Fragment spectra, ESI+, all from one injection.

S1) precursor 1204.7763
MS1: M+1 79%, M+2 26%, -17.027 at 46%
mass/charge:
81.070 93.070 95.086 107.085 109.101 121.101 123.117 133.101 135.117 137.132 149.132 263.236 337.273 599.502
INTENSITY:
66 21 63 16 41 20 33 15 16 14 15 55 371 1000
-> Best ion formula, uncertain: C63H116NO16P2+. This ion alone may not settle the call. Some main peaks are unassigned, so the spectrum may be mixed. tR 11.0 min. CE 25.

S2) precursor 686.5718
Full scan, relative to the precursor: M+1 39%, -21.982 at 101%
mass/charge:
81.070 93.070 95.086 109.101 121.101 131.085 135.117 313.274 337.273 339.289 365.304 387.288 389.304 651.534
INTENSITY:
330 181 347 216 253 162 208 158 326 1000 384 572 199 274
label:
[C6H9+] [C7H9+] [C7H11+] [C8H13+] [C9H13+] [C10H11+] [C10H15+] [C19H37O3+] - [C21H39O3+] [C23H41O3+] - - [C43H71O4+]
-> Ion C43H76NO5+, likely [M+NH4]+ of C43H72O5; structure open. Class: Glycerolipids. (p = 0.90). tR 11.1 min. CE 25.

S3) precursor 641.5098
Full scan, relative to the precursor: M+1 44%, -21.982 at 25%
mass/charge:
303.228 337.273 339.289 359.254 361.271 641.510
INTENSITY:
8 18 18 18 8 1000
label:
- - - - [C21H38NaO3+] [precursor]
-> Ion formula C39H70NaO5+; adduct and structure open. Class: Glycerolipids. (p = 0.97). tR 11.2 min. CE 25.

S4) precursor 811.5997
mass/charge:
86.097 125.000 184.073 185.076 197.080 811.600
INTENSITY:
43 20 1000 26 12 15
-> Probably PC 38:4, C46H84NO8P, as [M+H]+. What was isolated is the M+1 isotope of that ion. (p = 0.77) The spectrum may be mixed. tR 11.1 min. CE 25.

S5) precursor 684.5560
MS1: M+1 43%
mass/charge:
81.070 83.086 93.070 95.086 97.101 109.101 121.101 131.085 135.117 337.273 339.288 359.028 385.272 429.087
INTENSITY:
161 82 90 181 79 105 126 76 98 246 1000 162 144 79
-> Ion formula C43H74NO5+; adduct and structure open. tR 11.0 min. CE 25.

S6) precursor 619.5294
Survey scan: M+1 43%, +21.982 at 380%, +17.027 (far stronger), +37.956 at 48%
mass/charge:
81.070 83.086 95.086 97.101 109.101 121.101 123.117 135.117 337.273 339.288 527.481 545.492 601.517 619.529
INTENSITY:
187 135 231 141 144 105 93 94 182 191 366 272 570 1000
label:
[C6H9+] [C6H11+] [C7H11+] [C7H13+] [C8H13+] [C9H13+] [C9H15+] [C10H15+] [C21H37O3+] - [C36H63O2+] [C36H65O3+] - [precursor]
-> Ion formula C39H71O5+; adduct and structure open. Class: Glycerolipids. (p = 0.99). tR 11.2 min. CE 25.

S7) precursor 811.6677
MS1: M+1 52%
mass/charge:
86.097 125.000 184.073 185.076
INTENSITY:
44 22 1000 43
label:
[C5H12N+] - [C5H15NO4P+] -
-> Tentatively the lipid SM 42:3;O2 (C47H91N2O6P, [M+H]+). (p = 0.57). tR 11.2 min. CE 25.

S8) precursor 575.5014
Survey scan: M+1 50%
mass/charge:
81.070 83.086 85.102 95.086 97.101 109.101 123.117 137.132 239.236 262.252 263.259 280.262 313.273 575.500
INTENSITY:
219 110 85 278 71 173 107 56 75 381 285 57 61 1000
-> By mass alone: 137.132 C10H17+, 123.117 C9H15+, 109.101 C8H13+, 97.101 C7H13+, 95.086 C7H11+, 85.102 C6H13+, 83.086 C6H11+, 81.070 C6H9+. No confident formula. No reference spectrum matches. tR 11.2 min. CE 25.

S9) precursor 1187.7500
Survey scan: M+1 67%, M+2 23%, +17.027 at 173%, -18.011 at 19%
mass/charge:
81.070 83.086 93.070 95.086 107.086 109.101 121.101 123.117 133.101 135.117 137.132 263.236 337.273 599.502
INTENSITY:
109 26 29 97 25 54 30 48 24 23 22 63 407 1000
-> Best ion formula, uncertain: C63H113O16P2+. Some main peaks are unassigned, so the spectrum may be mixed. tR 11.1 min. CE 25.

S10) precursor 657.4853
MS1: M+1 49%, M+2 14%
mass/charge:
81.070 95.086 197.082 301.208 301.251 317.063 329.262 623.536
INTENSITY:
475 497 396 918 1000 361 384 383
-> Best ion formula, uncertain: C39H70KO5+. This ion alone may not settle the call. tR 11.1 min. CE 25.

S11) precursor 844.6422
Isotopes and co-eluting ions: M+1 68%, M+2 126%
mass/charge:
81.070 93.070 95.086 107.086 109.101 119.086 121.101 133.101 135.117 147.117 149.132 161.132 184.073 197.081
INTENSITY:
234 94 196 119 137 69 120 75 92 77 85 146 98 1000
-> By mass alone: 161.132 C12H17+, 149.132 C11H17+, 147.117 C11H15+, 135.117 C10H15+, 133.101 C10H13+, 121.101 C9H13+, 119.086 C9H11+, 109.101 C8H13+, 107.086 C8H11+, 95.086 C7H11+, 93.070 C7H9+, 81.070 C6H9+. No confident formula. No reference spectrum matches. tR 11.1 min. CE 25.

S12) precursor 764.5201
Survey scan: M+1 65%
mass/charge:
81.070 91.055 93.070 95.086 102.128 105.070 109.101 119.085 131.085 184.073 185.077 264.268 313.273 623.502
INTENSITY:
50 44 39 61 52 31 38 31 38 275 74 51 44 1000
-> Ion formula C43H75NO8P+; adduct and structure open. tR 11.1 min. CE 25.

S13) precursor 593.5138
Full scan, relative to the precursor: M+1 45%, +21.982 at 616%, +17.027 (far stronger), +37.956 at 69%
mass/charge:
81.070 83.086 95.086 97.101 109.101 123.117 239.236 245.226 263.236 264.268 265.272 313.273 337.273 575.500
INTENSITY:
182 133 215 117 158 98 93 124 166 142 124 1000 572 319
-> Ion formula C37H69O5+; adduct and structure open. tR 11.1 min. CE 25.

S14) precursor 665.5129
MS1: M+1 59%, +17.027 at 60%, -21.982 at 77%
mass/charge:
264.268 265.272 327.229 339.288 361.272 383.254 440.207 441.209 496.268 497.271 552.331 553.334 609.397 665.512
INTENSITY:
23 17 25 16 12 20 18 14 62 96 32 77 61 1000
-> Ion formula C41H70NaO5+; adduct and structure open. This scan alone may not settle the call. tR 11.0 min. CE 25.

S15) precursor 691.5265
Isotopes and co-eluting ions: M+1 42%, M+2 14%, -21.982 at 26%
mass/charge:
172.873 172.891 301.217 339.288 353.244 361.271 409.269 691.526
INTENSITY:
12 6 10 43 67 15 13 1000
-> Ion formula C43H72NaO5+; adduct and structure open. tR 11.3 min. CE 25.

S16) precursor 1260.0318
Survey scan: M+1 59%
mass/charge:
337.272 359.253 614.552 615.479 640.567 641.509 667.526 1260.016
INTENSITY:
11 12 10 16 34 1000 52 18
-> Best ion formula, uncertain: C78H140NaO10+. Some main peaks are unassigned, so the spectrum may be mixed. tR 11.3 min. CE 25.

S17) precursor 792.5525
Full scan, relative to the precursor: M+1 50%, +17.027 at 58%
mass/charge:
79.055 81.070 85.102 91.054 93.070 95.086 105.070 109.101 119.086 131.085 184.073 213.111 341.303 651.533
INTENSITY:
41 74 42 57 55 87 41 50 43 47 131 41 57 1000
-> Ion formula C45H79NO8P+; adduct and structure open. tR 11.2 min. CE 25.

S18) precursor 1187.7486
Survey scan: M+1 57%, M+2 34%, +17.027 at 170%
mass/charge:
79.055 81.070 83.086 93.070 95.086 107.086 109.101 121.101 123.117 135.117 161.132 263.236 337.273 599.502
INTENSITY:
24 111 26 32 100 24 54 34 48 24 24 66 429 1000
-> Best ion formula, uncertain: C63H113O16P2+. Some main peaks are unassigned, so the spectrum may be mixed. tR 11.2 min. CE 25.

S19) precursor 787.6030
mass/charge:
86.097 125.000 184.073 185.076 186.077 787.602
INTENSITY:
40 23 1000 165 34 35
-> Ion formula C44H85NO8P+; adduct and structure open. Class: Glycerophospholipids. What was isolated is the M+1 isotope of that ion. (p = 0.96). tR 11.0 min. CE 25.

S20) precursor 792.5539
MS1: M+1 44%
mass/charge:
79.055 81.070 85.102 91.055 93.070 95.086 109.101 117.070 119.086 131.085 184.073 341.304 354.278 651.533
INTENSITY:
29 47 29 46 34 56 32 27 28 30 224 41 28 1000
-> Ion formula C45H79NO8P+; adduct and structure open. tR 11.1 min. CE 25.

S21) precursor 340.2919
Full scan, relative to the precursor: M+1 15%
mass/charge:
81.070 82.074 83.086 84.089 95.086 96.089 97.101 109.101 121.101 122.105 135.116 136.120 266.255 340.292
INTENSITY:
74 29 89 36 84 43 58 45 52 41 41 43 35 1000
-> [M+H-H2O]+ of MG 18:1, C21H40O4. What was isolated is the M+1 isotope of that ion. (p = 0.91). tR 11.2 min. CE 25.

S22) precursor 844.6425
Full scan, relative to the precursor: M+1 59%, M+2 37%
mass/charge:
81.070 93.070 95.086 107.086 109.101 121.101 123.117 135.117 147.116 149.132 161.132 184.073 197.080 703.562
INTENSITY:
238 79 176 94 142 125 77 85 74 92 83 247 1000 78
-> By mass alone: 161.132 C12H17+, 149.132 C11H17+, 147.116 C11H15+, 135.117 C10H15+, 123.117 C9H15+, 121.101 C9H13+, 109.101 C8H13+, 107.086 C8H11+, 95.086 C7H11+, 93.070 C7H9+, 81.070 C6H9+. No confident formula. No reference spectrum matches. tR 11.2 min. CE 25.

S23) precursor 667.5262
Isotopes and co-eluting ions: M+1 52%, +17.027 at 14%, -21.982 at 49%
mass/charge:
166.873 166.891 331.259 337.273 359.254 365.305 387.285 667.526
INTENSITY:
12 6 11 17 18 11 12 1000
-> Best ion formula, uncertain: C41H72NaO5+. This ion alone may not settle the call. tR 11.3 min. CE 25.

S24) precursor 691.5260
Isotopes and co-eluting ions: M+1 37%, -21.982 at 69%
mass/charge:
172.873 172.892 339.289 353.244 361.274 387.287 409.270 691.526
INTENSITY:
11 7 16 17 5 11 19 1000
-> Ion formula C43H72NaO5+; adduct and structure open. tR 11.0 min. CE 25.

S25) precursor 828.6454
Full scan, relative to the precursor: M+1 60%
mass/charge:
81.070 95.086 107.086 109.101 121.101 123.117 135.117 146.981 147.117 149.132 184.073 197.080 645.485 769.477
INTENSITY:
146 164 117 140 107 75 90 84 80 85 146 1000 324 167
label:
[C6H9+] [C7H11+] [C8H11+] [C8H13+] [C9H13+] [C9H15+] [C10H15+] - [C11H15+] [C11H17+] [C9H12O4+•] [C10H13O4+] - -
-> Best ion formula, uncertain: C54H86NO5+. This scan alone may not settle the call. (p = 0.72). tR 11.1 min. CE 25.

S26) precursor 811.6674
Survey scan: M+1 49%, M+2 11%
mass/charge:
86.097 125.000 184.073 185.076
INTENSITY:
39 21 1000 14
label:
- - [C5H15NO4P+] -
-> Tentatively the lipid SM 42:3;O2 (C47H91N2O6P, [M+H]+). (p = 0.57). tR 11.1 min. CE 25.

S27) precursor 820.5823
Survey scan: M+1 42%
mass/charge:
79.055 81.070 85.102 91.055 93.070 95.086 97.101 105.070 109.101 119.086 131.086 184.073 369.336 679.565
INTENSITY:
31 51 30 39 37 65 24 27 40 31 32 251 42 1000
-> Ion formula C47H83NO8P+; adduct and structure open. tR 11.0 min. CE 25.

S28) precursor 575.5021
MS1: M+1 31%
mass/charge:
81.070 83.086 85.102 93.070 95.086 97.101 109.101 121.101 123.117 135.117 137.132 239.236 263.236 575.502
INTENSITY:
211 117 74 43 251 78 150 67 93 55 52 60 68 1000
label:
[C6H9+] [C6H11+] [C6H13+] [C7H9+] [C7H11+] [C7H13+] [C8H13+] [C9H13+] [C9H15+] [C10H15+] [C10H17+] - - [precursor]
-> Ion C37H67O4+, likely [M+H-H2O]+ of C37H68O5; structure open. Class: Glycerolipids. (p = 0.91). tR 11.0 min. CE 25.

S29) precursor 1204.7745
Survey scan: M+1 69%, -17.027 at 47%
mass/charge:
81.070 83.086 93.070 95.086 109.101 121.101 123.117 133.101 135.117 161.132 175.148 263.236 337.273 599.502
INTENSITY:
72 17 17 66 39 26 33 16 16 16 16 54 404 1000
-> Best ion formula, uncertain: C63H116NO16P2+. This ion alone may not settle the call. Some main peaks are unassigned, so the spectrum may be mixed. tR 11.2 min. CE 25.

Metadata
Organism: Mus musculus
Mass spectrometer: Thermo Q Exactive Plus Orbitrap
Method: positive mode, reversed phase C18
Genotype: wild type
Treatment: 24 h fasting, no NAC
Material: liver
This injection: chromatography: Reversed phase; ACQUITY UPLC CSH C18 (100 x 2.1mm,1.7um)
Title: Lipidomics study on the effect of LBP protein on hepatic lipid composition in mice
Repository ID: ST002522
